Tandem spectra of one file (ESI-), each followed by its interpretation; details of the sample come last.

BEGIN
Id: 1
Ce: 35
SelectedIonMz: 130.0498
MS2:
74.0236 (100) = C2H4NO2- (loss of C3H4O), 86.0599 (9) = C4H8NO- (loss of CO2), 130.0499 (14) = C5H8NO3- precursor
END
Likely formula C5H9NO3 ([M-H]-, ion C5H8NO3-). Confidence 0.89. RT 4.6 min.
Possible structures for C5H9NO3 [M-H]- (probability): 4-hydroxyproline, O=C(O)C1CC(O)CN1 (0.14) | other (0.86)

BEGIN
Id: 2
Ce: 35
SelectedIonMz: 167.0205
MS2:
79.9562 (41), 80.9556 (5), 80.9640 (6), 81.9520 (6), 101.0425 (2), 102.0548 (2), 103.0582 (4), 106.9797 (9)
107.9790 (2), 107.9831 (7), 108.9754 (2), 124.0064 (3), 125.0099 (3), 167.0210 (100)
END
Reads as inorganic or metal-containing ion. Confidence 0.80. RT 4.6 min.

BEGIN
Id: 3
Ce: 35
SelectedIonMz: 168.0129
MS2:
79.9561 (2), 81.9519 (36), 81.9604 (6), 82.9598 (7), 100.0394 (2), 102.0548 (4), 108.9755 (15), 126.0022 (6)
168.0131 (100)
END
Reads as inorganic or metal-containing ion. Confidence 0.80. RT 4.4 min.

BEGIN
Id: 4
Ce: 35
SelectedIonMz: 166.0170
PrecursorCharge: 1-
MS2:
79.9562 (35), 80.9640 (5) = HO3S- (loss of C4H7NO), 100.0392 (2) = C4H6NO2- (loss of H2O2S), 102.0549 (4) = C4H8NO2- (loss of O2S), 106.9797 (13) = C2H3O3S- (loss of C2H5NO), 124.0063 (6) = C2H6NO3S- taurine, 166.0172 (100) = C4H8NO4S- precursor
END
[M-H]- of C4H9NO4S, probably N-Acetyltaurine, CC(=O)NCCS(=O)(=O)O. Class: Organic sulfonic acids and derivatives. Confidence 0.75. RT 4.5 min.
Possible structures for C4H9NO4S [M-H]- (probability): N-Acetyltaurine, CC(=O)NCCS(=O)(=O)O (0.75) | other (0.25)

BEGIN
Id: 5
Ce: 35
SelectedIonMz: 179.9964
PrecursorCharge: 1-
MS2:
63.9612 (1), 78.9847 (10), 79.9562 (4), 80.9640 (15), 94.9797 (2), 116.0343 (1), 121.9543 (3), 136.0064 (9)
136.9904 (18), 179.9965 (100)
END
Reads as inorganic or metal-containing ion. Confidence 0.80. RT 4.4 min.

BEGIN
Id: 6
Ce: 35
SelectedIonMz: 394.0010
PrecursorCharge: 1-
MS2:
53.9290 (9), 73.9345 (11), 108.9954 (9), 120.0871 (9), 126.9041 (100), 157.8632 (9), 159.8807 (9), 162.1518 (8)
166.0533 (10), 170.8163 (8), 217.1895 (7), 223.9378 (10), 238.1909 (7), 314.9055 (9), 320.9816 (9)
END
Reads as inorganic or metal-containing ion. Confidence 0.65. RT 4.4 min.

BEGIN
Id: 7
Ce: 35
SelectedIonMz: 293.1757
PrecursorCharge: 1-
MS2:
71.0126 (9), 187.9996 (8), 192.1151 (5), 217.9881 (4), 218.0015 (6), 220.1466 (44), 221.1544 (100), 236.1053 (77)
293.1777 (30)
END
The ion is C17H25O4-. This scan alone may not settle the call. RT 4.5 min.

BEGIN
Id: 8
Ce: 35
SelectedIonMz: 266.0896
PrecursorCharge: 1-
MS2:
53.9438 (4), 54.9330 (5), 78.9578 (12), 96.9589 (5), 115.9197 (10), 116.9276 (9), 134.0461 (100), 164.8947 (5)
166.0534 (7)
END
Ranked ion formulas (unconfirmed): C10H12N5O4- (score 0.46, explains 32%). Neutral losses: C5H8O4 to 134.0461. Fragments with one fitting formula: 134.0461 C5H4N5-. Commonly read as 134.0461 (deprotonated adenine), though other structures fit. RT 4.5 min.

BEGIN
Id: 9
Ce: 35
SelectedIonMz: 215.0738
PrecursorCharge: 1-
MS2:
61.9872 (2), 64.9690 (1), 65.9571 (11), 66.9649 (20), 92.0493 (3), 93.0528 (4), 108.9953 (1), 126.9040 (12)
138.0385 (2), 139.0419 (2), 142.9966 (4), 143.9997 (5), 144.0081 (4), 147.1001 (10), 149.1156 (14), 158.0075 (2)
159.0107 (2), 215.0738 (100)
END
Neutral losses: C4H8 to 159.0107. RT 4.6 min.

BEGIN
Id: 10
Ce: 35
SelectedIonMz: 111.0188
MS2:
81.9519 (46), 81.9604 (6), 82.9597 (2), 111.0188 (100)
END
Best ion formula, uncertain: C4H3N2O2-. RT 4.5 min.

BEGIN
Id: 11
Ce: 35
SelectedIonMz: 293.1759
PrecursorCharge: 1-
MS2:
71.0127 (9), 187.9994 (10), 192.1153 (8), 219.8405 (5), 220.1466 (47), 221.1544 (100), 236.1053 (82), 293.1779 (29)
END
The ion is C17H25O4-. This scan alone may not settle the call. RT 4.7 min.

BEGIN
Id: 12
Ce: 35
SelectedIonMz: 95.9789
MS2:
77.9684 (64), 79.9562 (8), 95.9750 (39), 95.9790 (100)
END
Reads as inorganic or metal-containing ion. Confidence 0.80. RT 4.6 min.

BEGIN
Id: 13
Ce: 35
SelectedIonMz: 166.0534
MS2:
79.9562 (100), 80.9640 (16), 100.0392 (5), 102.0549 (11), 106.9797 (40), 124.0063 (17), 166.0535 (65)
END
Neutral losses: C3H9N to 106.9797. Fragments with one fitting formula: 102.0549 C4H8NO2-. The spectrum may be mixed. RT 4.4 min.

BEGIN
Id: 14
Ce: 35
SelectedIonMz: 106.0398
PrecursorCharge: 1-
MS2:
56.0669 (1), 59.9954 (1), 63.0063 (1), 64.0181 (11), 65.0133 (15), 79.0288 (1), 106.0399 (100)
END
Fragments with one fitting formula: 79.0288 C4H3N2-, 64.0181 C4H2N-. RT 4.7 min.

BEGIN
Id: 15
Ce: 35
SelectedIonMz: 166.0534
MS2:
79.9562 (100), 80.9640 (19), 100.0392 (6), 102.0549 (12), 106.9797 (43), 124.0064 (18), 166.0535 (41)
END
Neutral losses: C3H9N to 106.9797. Fragments with one fitting formula: 102.0549 C4H8NO2-. The spectrum may be mixed. RT 4.6 min.

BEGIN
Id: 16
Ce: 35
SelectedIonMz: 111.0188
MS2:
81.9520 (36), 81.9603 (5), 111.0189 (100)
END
Best ion formula, uncertain: C4H3N2O2-. RT 4.7 min.

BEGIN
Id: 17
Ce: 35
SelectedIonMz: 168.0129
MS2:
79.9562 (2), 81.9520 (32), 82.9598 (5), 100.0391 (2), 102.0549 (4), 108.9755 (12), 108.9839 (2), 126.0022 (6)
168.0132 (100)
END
Reads as inorganic or metal-containing ion. Confidence 0.80. RT 4.6 min.

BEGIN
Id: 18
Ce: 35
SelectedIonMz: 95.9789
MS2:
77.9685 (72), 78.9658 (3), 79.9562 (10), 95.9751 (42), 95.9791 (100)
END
Reads as inorganic or metal-containing ion. Confidence 0.80. RT 4.5 min.

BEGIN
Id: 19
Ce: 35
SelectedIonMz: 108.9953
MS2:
67.0290 (13), 79.9562 (76), 80.9639 (3) = HO3S- (loss of C2H4), 108.9953 (100) = C2H5O3S- precursor
END
Likely formula C2H6O3S ([M-H]-, ion C2H5O3S-). Confidence 0.89. RT 4.7 min.
Possible structures for C2H6O3S [M-H]- (probability): Ethanesulfonic acid, CCS(=O)(=O)O (0.14) | CC=S(=O)(O)O (0.14) | other (0.72)

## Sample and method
MS platform: Q Exactive
Study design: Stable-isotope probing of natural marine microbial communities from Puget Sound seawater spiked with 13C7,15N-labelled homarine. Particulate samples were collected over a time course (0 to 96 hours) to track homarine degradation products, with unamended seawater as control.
Method: HILIC negative mode DDA
Run type: standard
Material: standard mix of compounds in water
Sample metadata: chromatography: HILIC; SeQuant ZIC- pHILIC (150 x 2.1mm,5um); sample source: Standards
Study: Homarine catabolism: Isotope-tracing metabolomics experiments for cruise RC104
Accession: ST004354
